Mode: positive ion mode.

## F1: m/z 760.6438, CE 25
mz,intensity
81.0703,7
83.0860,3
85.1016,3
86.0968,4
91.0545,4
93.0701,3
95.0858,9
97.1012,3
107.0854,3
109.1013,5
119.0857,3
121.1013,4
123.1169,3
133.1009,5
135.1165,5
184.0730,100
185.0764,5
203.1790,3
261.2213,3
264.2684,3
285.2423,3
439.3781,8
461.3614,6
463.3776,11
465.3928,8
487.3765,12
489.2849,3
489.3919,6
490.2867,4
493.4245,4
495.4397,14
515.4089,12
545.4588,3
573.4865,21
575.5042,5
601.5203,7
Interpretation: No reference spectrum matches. No confident formula. Small ions: 109.1013 C8H13+, 95.0858 C7H11+, 81.0703 C6H9+. RT = 845 s

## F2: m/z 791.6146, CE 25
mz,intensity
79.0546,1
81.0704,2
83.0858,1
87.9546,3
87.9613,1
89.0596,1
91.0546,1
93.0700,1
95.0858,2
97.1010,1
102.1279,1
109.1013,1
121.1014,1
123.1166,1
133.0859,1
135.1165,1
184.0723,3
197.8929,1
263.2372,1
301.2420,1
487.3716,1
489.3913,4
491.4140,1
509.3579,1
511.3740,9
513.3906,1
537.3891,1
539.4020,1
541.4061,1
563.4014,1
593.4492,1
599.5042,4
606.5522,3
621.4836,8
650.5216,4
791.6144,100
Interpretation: Ion formula probably C49H84NaO6+. RT = 845 s

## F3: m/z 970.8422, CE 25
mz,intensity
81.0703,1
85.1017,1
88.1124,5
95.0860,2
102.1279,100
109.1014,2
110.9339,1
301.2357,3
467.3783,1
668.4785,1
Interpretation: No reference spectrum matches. No confident formula. Small ions: 102.1279 C6H16N+, 88.1124 C5H14N+. RT = 845 s

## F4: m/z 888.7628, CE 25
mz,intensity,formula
79.0547,39,C6H7+
81.0703,92,C6H9+
83.0860,28,C6H11+
91.0544,42,C7H7+
93.0702,58,C7H9+
95.0858,89,C7H11+
105.0699,36,C8H9+
107.0856,38,C8H11+
109.1012,53,C8H13+
119.0854,40,C9H11+
121.1011,66,C9H13+
123.1167,30,C9H15+
131.0851,30,C10H11+
133.1009,40,C10H13+
135.1167,45,C10H15+
145.1009,31,C11H13+
147.1163,31,C11H15+
149.1321,35,C11H17+
159.1165,27,C12H15+
161.1322,34,C12H17+
163.1481,27,C12H19+
201.1633,26,C15H21+
243.2108,36,C18H27+
261.2204,63,
263.2361,24,
337.2721,72,
569.4547,100,
573.4849,50,
575.5020,97,C37H67O4+
589.4807,23,
591.5128,38,
595.4716,25,
597.4863,78,
601.5161,28,
615.4958,33,
853.7266,84,C55H97O6+ (loss of H2O + NH3)
Interpretation: Ion formula C55H102NO7+; adduct and structure open. Estimated probability 0.97. RT = 846 s

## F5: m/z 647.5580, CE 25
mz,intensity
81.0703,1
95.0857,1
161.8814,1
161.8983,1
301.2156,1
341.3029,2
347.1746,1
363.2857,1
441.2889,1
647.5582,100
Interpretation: Ion formula probably C39H76NaO5+. RT = 846 s

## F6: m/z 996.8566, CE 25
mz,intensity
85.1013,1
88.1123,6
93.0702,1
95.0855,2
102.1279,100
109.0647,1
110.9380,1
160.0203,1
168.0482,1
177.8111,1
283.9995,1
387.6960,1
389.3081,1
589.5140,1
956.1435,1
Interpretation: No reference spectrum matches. No confident formula. Small ions: 102.1279 C6H16N+, 88.1123 C5H14N+. RT = 847 s

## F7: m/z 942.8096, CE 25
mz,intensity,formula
79.0546,19,C6H7+
81.0703,44,C6H9+
83.0858,15,C6H11+
88.1125,48,
91.0544,17,C7H7+
93.0699,20,C7H9+
95.0860,36,C7H11+
102.1279,100,
107.0856,13,C8H11+
109.1013,26,C8H13+
121.1011,24,C9H13+
123.1170,15,C9H15+
135.1165,28,C10H15+
145.1010,14,C11H13+
149.1321,22,C11H17+
161.1318,15,
175.1480,14,C13H19+
243.2101,21,
261.2217,31,C18H29O+
301.2323,23,
319.2230,20,
337.2724,18,
339.2881,14,
343.2244,17,
367.2239,37,
368.2267,28,
597.4871,54,C39H65O4+
599.5019,42,C39H67O4+
601.5138,45,
638.4814,17,
660.4587,17,
661.4790,26,
662.4808,55,
685.4786,14,
686.4805,46,
879.7371,22,
Interpretation: Ion formula probably C59H108NO7+. A better scan would help confirm this. Estimated probability 0.81. RT = 848 s

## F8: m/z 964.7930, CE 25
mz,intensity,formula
79.0548,36,C6H7+
81.0704,58,C6H9+
83.0857,19,C6H11+
91.0543,53,C7H7+
93.0702,41,C7H9+
95.0857,49,C7H11+
102.1278,100,C6H16N+
105.0700,28,C8H9+
107.0857,31,C8H11+
109.1013,36,C8H13+
117.0697,29,C9H9+
119.0855,36,C9H11+
121.1015,41,C9H13+
123.1163,19,C9H15+
131.0852,42,C10H11+
133.1010,37,C10H13+
135.1169,28,C10H15+
140.1429,21,C9H18N+
143.0848,19,
145.1004,31,
147.1161,18,
157.1007,16,C12H13+
159.1163,22,C12H15+
161.1323,27,C12H17+
171.1162,21,C13H15+
173.1319,22,C13H17+
185.1319,16,C14H17+
199.1480,22,C15H19+
201.1627,23,
337.2727,18,C19H38NaO3+
575.4987,25,
601.5162,38,C37H70NaO4+
645.4843,35,
691.5230,18,
825.7581,17,C51H101O7+ (loss of C8H6NNa)
929.7426,22,
Interpretation: Ion formula probably C59H107NNaO7+. This ion alone may not settle the call. Estimated probability 0.53. RT = 848 s

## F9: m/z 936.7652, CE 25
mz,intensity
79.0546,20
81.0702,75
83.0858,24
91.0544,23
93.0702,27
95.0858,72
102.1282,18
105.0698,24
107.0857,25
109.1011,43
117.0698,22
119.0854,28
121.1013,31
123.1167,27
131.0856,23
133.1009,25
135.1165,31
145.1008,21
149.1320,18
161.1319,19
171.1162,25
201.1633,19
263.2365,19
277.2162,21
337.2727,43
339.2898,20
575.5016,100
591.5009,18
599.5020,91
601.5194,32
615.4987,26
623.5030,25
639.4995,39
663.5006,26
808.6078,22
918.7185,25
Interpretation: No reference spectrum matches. No confident formula. Small ions: 145.1008 C11H13+, 135.1165 C10H15+, 133.1009 C10H13+, 131.0856 C10H11+, 123.1167 C9H15+, 121.1013 C9H13+, 119.0854 C9H11+, 117.0698 C9H9+, 109.1011 C8H13+, 107.0857 C8H11+, 105.0698 C8H9+, 102.1282 C6H16N+, 95.0858 C7H11+, 93.0702 C7H9+, 91.0544 C7H7+, 83.0858 C6H11+, 81.0702 C6H9+, 79.0546 C6H7+. Often a marker: 91.0544 (benzyl or tropylium); isomers are possible. RT = 849 s

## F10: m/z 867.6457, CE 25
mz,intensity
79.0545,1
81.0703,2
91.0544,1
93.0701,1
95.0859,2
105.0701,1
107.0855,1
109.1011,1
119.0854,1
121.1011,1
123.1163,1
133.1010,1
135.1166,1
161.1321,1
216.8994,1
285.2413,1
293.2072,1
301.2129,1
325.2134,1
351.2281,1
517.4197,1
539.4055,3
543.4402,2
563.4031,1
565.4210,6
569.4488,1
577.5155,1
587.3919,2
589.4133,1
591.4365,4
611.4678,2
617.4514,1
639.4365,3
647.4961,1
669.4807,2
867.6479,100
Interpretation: Ion formula probably C55H88NaO6+. A better scan would help confirm this. RT = 849 s

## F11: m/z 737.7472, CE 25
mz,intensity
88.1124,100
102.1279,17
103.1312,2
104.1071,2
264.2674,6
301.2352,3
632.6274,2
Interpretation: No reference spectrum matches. Ranked ion formulas (unconfirmed): C47H97N2O3+, score 0.83. If right, neutral C47H96N2O3, [M+H]+. Assuming C47H97N2O3+: fragment formulas: 102.1279 C6H16N+, 88.1124 C5H14N+. RT = 850 s

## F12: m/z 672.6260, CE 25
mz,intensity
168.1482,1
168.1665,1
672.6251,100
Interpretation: Ion formula C42H83NNaO3+; adduct and structure open. This ion alone may not settle the call. RT = 851 s

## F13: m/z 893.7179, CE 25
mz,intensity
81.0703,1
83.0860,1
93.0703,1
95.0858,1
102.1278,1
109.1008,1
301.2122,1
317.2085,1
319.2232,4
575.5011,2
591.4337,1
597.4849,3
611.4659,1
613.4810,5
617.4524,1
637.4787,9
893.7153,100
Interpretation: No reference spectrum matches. No confident formula. Small ions: 109.1008 C8H13+, 102.1278 C6H16N+, 95.0858 C7H11+, 93.0703 C7H9+, 83.0860 C6H11+, 81.0703 C6H9+. RT = 851 s

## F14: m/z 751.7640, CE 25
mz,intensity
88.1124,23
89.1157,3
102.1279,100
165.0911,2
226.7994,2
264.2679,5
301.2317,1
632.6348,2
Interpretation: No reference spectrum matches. Ranked ion formulas (unconfirmed): C48H99N2O3+, score 0.55. If right, neutral C48H98N2O3, [M+H]+. Assuming C48H99N2O3+: main product ions: 264.2679 C18H34N+, 102.1279 C6H16N+, 88.1124 C5H14N+. RT = 851 s

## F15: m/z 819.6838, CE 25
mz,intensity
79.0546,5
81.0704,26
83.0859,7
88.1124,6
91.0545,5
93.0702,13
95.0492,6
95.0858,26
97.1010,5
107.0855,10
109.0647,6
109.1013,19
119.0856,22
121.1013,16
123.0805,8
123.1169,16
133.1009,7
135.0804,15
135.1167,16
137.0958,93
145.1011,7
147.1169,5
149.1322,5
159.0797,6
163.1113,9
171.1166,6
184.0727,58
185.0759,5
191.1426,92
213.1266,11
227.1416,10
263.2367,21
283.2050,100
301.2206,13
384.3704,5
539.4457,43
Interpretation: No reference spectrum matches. No confident formula. Small ions: 171.1166 C13H15+, 149.1322 C11H17+, 145.1011 C11H13+, 135.1167 C10H15+, 133.1009 C10H13+, 123.1169 C9H15+, 123.0805 C8H11O+, 121.1013 C9H13+, 119.0856 C9H11+, 109.1013 C8H13+, 107.0855 C8H11+, 95.0858 C7H11+, 95.0492 C6H7O+, 93.0702 C7H9+, 91.0545 C7H7+, 88.1124 C5H14N+, 83.0859 C6H11+, 81.0704 C6H9+, 79.0546 C6H7+. RT = 852 s

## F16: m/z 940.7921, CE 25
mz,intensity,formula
79.0546,15,C6H7+
81.0703,49,C6H9+
83.0858,17,C6H11+
88.1122,40,
91.0543,18,C7H7+
93.0702,26,C7H9+
95.0857,40,C7H11+
99.0805,13,C6H11O+
102.1279,49,
105.0700,18,C8H9+
107.0858,20,C8H11+
109.1013,30,C8H13+
117.0696,14,C9H9+
119.0856,22,C9H11+
121.1011,34,C9H13+
123.1165,11,C9H15+
131.0851,14,C10H11+
133.1008,19,C10H13+
135.1165,40,C10H15+
145.1005,13,C11H13+
149.1322,15,C11H17+
159.1160,16,
161.1320,14,C12H17+
179.1426,88,C12H19O+
184.0736,14,C9H12O4+•
277.2156,77,C18H29O2+
337.2729,11,C21H37O3+
339.2868,12,
575.5027,40,C37H67O4+
577.5114,18,
599.5011,18,
601.5176,100,C39H69O4+
613.4817,71,C39H65O5+
615.4979,74,C39H67O5+
621.4798,14,
905.7545,14,
Interpretation: Ion formula probably C59H106NO7+. Estimated probability 0.82. RT = 852 s

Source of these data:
Species: Mus musculus
Mass spectrometer: Thermo Q Exactive Plus Orbitrap
Study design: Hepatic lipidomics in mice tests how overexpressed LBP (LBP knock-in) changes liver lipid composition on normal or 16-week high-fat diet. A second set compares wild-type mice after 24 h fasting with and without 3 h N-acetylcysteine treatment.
Sample metadata: method: positive mode, reversed phase C18; treatment: 24 h fasting then N-acetylcysteine; material: liver; genotype: wild type; time: 3 h NAC
Dataset: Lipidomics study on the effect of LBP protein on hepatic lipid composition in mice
